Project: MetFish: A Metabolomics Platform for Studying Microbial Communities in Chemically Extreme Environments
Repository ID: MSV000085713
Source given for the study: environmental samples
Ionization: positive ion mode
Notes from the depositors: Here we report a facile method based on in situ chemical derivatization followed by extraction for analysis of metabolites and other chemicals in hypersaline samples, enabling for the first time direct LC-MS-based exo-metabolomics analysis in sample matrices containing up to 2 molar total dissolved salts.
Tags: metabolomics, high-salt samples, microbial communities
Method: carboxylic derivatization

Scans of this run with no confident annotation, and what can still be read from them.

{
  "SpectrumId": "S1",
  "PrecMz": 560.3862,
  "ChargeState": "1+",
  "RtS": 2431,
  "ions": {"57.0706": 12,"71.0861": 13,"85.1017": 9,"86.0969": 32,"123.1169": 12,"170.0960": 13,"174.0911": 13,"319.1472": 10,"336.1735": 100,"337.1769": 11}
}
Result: Ion C32H54N3O3S+, likely [M+H]+ of C32H53N3O3S; structure open. Likely class: Naphthalenes.
Annotated peaks: m/z 336.1735 C17H26N3O2S+; m/z 319.1472 C17H23N2O2S+; m/z 174.0911 C11H12NO+; m/z 170.0960 C12H12N+; m/z 123.1169 C9H15+; m/z 86.0969 C5H12N+; m/z 85.1017 C6H13+; m/z 71.0861 C5H11+; m/z 57.0706 C4H9+

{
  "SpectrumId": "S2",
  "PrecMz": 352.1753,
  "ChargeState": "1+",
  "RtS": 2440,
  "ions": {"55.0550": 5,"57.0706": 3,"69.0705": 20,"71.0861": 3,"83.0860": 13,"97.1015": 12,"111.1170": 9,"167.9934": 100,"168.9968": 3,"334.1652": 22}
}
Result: [M+H]+ of C19H29NOS2; a weak lead is 1-(1,3-benzothiazol-2-ylsulfanyl)dodecan-2-ol, CCCCCCCCCCC(O)CSc1nc2ccccc2s1 or something close to it.
Annotated peaks: m/z 334.1652 C19H28NS2+ (H2O lost); m/z 167.9934 C7H6NS2+; m/z 111.1170 C8H15+; m/z 97.1015 C7H13+; m/z 83.0860 C6H11+; m/z 69.0705 C5H9+; m/z 55.0550 C4H7+
Candidates for C19H29NOS2 [M+H]+, with the chance of each: 1-(1,3-benzothiazol-2-ylsulfanyl)dodecan-2-ol, CCCCCCCCCCC(O)CSc1nc2ccccc2s1 0.33; CCCCCCCCCC(C)(O)CSc1nc2ccccc2s1 (in silico) 0.03; something else 0.64

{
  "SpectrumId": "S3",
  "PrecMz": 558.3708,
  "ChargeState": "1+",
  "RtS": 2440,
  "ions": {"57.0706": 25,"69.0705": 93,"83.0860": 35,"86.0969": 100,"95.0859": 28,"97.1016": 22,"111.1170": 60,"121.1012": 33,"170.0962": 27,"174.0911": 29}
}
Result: Tentative composition C32H52N3O3S+.
Annotated peaks: m/z 174.0911 C11H12NO+; m/z 170.0962 C12H12N+; m/z 121.1012 C9H13+; m/z 111.1170 C8H15+; m/z 97.1016 C7H13+; m/z 95.0859 C7H11+; m/z 86.0969 C5H12N+; m/z 83.0860 C6H11+; m/z 69.0705 C5H9+; m/z 57.0706 C4H9+

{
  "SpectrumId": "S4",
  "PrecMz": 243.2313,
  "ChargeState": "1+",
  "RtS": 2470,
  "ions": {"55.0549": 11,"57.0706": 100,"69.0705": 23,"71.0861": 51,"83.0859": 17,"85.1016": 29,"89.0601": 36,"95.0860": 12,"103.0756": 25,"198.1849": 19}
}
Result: Ion C15H31O2+, likely [M+H]+ of C15H30O2; structure open.
Annotated peaks: m/z 103.0756 C5H11O2+; m/z 95.0860 C7H11+; m/z 85.1016 C6H13+; m/z 83.0859 C6H11+; m/z 71.0861 C5H11+; m/z 69.0705 C5H9+; m/z 57.0706 C4H9+; m/z 55.0549 C4H7+
Candidates for C15H30O2 [M+H]+, with the chance of each: Pentadecanoic acid, CCCCCCCCCCCCCCC(=O)O 0.12; Methyl tetradecanoate, CCCCCCCCCCCCCC(=O)OC 0.04; something else 0.84

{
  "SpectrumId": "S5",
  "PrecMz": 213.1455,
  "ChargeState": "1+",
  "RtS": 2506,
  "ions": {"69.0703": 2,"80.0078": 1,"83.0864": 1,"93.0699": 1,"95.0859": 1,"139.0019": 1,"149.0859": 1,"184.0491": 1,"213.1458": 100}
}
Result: No formula scored well. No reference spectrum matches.

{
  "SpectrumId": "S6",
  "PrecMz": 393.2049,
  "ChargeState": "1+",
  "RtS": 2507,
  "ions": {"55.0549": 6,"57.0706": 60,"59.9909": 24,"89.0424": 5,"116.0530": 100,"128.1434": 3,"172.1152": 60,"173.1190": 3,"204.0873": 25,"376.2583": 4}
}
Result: Ion C18H37N2OS3+, likely [M+H]+ of C18H36N2OS3; structure open.
Annotated peaks: m/z 204.0873 C9H18NS2+; m/z 172.1152 C9H18NS+; m/z 116.0530 C5H10NS+; m/z 89.0424 C4H9S+; m/z 59.9909 CH2NS+; m/z 57.0706 C4H9+; m/z 55.0549 C4H7+
Candidates for C18H36N2OS3 [M+H]+, with the chance of each: CCCCN(CCCC)C(=O)SSC(=S)N(CCCC)CCCC (in silico) 0.16; CCCCN(CCCC)C(=S)S(=O)C(=S)N(CCCC)CCCC (in silico) 0.03; something else 0.81

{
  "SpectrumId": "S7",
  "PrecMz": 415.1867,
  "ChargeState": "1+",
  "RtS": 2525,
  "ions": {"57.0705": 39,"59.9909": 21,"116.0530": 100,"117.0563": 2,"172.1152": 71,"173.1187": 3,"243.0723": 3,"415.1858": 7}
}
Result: Ion C18H36N2NaOS3+, likely [M+Na]+ of C18H36N2OS3; structure open. This ion alone may not settle the call.
Annotated peaks: m/z 415.1858 precursor; m/z 172.1152 C9H18NS+; m/z 116.0530 C5H10NS+; m/z 59.9909 CH2NS+; m/z 57.0705 C4H9+

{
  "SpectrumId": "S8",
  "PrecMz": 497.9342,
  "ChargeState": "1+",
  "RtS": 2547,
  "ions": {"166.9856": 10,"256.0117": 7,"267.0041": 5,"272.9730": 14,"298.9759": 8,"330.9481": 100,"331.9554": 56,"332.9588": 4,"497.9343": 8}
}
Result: Likely inorganic or metal-containing ion.

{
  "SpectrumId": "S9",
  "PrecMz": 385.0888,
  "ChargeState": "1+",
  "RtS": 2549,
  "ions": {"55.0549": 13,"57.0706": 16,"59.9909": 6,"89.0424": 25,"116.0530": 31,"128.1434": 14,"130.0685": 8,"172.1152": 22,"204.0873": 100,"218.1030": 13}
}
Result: Fragments with one fitting formula: 128.1434 C8H18N+, 57.0706 C4H9+, 55.0549 C4H7+. Formula candidates: C12H21N2O10S+, score 0.10. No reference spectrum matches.

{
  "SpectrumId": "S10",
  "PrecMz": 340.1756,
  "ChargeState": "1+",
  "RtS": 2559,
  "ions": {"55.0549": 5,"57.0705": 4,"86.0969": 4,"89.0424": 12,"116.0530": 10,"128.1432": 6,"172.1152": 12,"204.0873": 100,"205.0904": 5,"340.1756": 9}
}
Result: Formula candidates: C18H30NOS2+, score 0.84; C17H26NO6+, score 0.11. The first would be C18H29NOS2 as [M+H]+. Assuming C18H30NOS2+: fragments: 204.0873 C9H18NS2+, 172.1152 C9H18NS+, 128.1432 C8H18N+, 116.0530 C5H10NS+, 89.0424 C4H9S+, 57.0705 C4H9+, 55.0549 C4H7+. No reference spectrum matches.

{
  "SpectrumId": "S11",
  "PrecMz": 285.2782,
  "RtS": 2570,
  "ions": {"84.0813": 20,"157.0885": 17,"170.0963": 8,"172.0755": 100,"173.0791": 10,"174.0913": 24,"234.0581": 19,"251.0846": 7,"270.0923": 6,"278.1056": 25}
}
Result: Fragments with one fitting formula: 84.0813 C5H10N+. No formula scored well. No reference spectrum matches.

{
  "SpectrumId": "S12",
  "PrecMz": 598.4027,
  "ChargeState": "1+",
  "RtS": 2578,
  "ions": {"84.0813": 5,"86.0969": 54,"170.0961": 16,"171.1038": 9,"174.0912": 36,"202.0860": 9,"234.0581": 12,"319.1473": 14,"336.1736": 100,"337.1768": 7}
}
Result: Tentative composition C35H56N3O3S+.
Annotated peaks: m/z 336.1736 C17H26N3O2S+; m/z 319.1473 C17H23N2O2S+; m/z 234.0581 C12H12NO2S+; m/z 202.0860 C12H12NO2+; m/z 174.0912 C11H12NO+; m/z 170.0961 C12H12N+; m/z 86.0969 C5H12N+; m/z 84.0813 C5H10N+

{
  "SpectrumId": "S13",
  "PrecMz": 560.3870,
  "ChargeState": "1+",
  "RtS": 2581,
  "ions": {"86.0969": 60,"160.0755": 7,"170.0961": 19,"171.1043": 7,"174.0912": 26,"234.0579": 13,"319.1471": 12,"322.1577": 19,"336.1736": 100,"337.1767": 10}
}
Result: Ion C32H54N3O3S+, likely [M+H]+ of C32H53N3O3S; structure open.
Annotated peaks: m/z 336.1736 C17H26N3O2S+; m/z 322.1577 C16H24N3O2S+; m/z 319.1471 C17H23N2O2S+; m/z 234.0579 C12H12NO2S+; m/z 174.0912 C11H12NO+; m/z 170.0961 C12H12N+; m/z 160.0755 C10H10NO+; m/z 86.0969 C5H12N+

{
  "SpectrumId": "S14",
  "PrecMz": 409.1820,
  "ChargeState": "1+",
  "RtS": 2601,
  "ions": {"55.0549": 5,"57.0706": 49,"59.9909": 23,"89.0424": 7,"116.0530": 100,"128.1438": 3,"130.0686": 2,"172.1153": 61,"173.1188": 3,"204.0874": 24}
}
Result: Fragments with one fitting formula: 57.0706 C4H9+, 55.0549 C4H7+. No formula scored well. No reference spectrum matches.

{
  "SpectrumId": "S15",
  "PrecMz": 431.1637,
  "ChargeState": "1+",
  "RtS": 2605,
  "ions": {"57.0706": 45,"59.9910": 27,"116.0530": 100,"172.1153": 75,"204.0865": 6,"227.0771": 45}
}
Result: Fragments with one fitting formula: 57.0706 C4H9+. Formula candidates: C22H27N2O5S+, score 0.13. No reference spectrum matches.

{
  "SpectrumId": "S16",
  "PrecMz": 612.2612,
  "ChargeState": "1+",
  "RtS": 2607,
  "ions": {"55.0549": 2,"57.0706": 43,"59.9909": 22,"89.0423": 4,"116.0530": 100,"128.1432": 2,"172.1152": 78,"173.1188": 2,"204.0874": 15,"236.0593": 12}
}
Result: Formula candidates: C33H42NO8S+, score 0.54. The first would be C33H41NO8S as [M+H]+. Assuming C33H42NO8S+: peaks explained: 236.0593 C8H14NO5S+, 204.0874 C8H14NO5+, 172.1152 C9H18NS+, 116.0530 C5H10NS+, 89.0423 C4H9S+, 59.9909 CH2NS+, 57.0706 C4H9+. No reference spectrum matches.

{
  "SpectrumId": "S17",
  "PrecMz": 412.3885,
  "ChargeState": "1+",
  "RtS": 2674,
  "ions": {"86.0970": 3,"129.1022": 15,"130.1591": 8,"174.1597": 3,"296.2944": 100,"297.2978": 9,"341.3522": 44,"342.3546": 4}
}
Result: Tentative composition C24H50N3O2+.
Annotated peaks: m/z 341.3522 C21H45N2O+ (C3H5NO lost); m/z 296.2944 C19H38NO+; m/z 130.1591 C8H20N+; m/z 129.1022 C6H13N2O+

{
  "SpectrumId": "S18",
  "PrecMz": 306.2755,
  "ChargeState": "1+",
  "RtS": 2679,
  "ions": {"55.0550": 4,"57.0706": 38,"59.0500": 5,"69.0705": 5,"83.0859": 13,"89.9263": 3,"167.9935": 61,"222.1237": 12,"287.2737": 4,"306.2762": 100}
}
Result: Fragments with one fitting formula: 83.0859 C6H11+, 69.0705 C5H9+, 59.0500 C3H7O+, 57.0706 C4H9+, 55.0550 C4H7+. No formula scored well. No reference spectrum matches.

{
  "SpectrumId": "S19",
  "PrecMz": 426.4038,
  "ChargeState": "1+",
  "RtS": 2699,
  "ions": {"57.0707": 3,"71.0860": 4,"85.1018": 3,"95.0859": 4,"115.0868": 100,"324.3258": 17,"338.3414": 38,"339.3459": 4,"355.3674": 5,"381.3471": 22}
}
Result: Mass differences fit C2H7N to 381.3471. Fragments with one fitting formula: 115.0868 C5H11N2O+. Formula candidates: C25H52N3O2+, score 0.26. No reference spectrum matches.
